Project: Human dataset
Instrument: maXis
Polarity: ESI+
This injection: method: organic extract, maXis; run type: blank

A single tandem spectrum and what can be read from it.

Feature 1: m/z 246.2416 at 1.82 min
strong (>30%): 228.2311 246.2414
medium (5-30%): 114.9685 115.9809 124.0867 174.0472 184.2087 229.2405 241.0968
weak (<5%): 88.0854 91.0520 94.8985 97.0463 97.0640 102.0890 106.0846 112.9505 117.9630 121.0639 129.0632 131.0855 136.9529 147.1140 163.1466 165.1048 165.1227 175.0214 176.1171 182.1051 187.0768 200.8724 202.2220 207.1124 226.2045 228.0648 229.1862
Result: Best ion formula, uncertain: C14H32NO2+.
